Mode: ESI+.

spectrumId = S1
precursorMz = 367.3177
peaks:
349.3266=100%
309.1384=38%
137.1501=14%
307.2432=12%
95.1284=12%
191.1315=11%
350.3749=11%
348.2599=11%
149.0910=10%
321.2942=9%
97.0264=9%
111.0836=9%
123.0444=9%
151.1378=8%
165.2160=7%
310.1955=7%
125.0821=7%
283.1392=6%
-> Tentative composition C21H44NaO3+. This ion alone may not settle the call. RT 36.1 min.

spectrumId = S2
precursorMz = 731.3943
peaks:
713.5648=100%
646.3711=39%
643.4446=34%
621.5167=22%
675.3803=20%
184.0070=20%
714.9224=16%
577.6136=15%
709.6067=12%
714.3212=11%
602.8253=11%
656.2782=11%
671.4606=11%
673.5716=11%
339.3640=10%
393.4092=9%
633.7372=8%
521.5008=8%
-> Tentative composition C38H60NaO12+. A better scan would help confirm this. RT 37.7 min.

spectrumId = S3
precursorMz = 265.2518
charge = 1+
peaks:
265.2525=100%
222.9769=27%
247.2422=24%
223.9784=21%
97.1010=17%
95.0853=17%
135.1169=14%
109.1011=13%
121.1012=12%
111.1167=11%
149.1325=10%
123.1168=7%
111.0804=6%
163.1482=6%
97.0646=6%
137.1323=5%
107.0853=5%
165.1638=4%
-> Composition C18H33O+; not identified further. Class: Fatty Acyls. Confidence 1.00. RT 32.8 min.
Annotated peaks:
- 95.0853 = C7H11+
- 97.0646 = C6H9O+
- 97.1010 = C7H13+
- 107.0853 = C8H11+
- 109.1011 = C8H13+
- 111.0804 = C7H11O+
- 111.1167 = C8H15+
- 121.1012 = C9H13+
- 123.1168 = C9H15+
- 135.1169 = C10H15+
- 137.1323 = C10H17+
- 149.1325 = C11H17+
- 163.1482 = C12H19+
- 165.1638 = C12H21+
- 247.2422 = C18H31+
- 265.2525 = precursor

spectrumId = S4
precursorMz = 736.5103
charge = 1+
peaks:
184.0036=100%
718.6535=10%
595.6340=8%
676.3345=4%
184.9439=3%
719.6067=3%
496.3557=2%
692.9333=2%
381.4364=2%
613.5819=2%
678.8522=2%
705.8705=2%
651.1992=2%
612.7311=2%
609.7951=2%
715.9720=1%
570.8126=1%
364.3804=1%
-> Probably PS 32:0, C38H74NO10P, as [M+H]+. Confidence 0.71. RT 36.9 min.

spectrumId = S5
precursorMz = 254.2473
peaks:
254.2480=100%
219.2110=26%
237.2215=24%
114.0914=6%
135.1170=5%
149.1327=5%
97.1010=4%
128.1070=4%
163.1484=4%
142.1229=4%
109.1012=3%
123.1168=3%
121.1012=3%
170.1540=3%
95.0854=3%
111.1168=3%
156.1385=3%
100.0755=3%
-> A weak lead: FA 16:1 amide, C16H31NO, [M+H]+. Confidence 0.57. RT 38.1 min.
Annotated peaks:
- 95.0854 = C7H11+
- 97.1010 = C7H13+
- 100.0755 = C5H10NO+
- 109.1012 = C8H13+
- 111.1168 = C8H15+
- 114.0914 = C6H12NO+
- 121.1012 = C9H13+
- 123.1168 = C9H15+
- 128.1070 = C7H14NO+
- 135.1170 = C10H15+
- 142.1229 = C8H16NO+
- 156.1385 = C9H18NO+
- 170.1540 = C10H20NO+
- 219.2110 = C16H27+
- 237.2215 = C16H29O+
- 254.2480 = precursor

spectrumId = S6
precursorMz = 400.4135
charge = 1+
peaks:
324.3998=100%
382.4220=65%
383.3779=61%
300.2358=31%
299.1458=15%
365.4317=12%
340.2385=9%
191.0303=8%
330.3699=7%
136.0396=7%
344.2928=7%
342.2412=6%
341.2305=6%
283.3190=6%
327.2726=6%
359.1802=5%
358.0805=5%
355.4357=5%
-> Tentative composition C25H54NO2+. A better scan would help confirm this. RT 37.0 min.

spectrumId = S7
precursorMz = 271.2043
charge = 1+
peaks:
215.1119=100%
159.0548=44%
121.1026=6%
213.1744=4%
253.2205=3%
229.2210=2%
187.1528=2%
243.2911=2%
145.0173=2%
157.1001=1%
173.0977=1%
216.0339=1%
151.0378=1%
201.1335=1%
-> Tentative composition C19H27O+. This spectrum alone may not be enough to confirm it. Some main peaks are unassigned, so the spectrum may be mixed. RT 37.5 min.

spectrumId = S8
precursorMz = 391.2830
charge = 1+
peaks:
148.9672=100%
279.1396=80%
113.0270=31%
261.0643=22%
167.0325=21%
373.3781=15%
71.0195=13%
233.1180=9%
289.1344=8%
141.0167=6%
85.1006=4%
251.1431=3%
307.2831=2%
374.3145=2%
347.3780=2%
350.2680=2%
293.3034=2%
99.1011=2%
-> Tentative composition C24H39O4+. Some main peaks are unassigned, so the spectrum may be mixed. RT 32.3 min.

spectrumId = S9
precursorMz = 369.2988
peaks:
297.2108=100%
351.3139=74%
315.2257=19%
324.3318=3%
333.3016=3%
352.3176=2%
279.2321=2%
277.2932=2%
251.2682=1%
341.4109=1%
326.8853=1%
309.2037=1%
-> Tentative composition C22H41O4+. A better scan would help confirm this. Some main peaks are unassigned, so the spectrum may be mixed. RT 31.5 min.

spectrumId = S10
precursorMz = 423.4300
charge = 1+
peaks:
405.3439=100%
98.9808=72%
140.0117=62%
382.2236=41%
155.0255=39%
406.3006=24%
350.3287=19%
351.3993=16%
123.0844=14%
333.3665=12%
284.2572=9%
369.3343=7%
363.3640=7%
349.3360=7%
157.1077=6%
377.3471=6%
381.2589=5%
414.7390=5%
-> Tentative composition C27H55N2O+. A better scan would help confirm this. Some main peaks are unassigned, so the spectrum may be mixed. RT 32.2 min.

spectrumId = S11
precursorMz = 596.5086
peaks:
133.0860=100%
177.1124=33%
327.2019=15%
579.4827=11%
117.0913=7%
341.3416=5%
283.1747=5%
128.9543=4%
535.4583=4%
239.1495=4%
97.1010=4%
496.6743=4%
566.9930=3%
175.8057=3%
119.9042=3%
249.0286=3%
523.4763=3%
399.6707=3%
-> [M+NH4]+ of C32H66O8; a weak lead is CCCCCCCCCCCCCCCCCCOCCOCCOCCOCCOCCOCCOCCO or something close to it. Class: Organooxygen compounds. Confidence 0.64. RT 34.7 min.
Annotated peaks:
- 117.0913 = C6H13O2+
- 283.1747 = C12H27O7+
- 327.2019 = C14H31O8+
- 535.4583 = C30H63O7+
- 579.4827 = C32H67O8+
Candidates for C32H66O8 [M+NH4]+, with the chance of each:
- CCCCCCCCCCCCCCCCCCOCCOCCOCCOCCOCCOCCOCCO, p=0.64
- other, p=0.36

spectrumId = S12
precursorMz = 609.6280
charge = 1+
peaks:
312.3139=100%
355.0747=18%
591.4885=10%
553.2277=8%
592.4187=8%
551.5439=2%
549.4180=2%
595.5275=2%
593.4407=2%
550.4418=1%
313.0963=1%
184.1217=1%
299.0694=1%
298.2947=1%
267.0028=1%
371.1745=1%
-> Likely siloxane background ion. A better scan would help confirm this. Confidence 0.93. RT 35.2 min.

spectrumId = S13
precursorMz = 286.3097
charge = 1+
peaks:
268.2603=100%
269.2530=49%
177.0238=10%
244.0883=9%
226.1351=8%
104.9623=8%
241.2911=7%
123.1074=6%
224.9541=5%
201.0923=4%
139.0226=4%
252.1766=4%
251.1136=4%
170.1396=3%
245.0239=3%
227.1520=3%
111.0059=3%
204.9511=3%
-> Tentative composition C18H40NO+. Some main peaks are unassigned, so the spectrum may be mixed. RT 31.7 min.

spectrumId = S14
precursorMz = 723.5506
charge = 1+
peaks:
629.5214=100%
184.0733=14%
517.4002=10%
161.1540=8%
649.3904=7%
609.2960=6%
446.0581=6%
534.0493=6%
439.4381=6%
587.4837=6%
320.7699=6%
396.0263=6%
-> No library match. Ranked ion formulas (unconfirmed): C41H75N2O8+, score 0.15. Fragments with one fitting formula: 161.1540 C9H21O2+. RT 35.0 min.

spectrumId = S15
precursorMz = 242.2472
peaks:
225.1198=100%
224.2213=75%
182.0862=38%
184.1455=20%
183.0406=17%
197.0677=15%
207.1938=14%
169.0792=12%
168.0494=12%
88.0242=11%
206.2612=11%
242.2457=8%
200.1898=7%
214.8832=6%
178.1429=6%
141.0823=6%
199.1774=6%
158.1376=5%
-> Tentative composition C15H32NO+. A better scan would help confirm this. Some main peaks are unassigned, so the spectrum may be mixed. RT 40.0 min.

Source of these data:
Organism or sample type: Homo sapiens
MS platform: LTQ Orbitrap Velos
This injection: time: 12 hours; method: lipidomics, positive mode; material: Calu-3 2B4 cells; treatment: mock infection
Dataset: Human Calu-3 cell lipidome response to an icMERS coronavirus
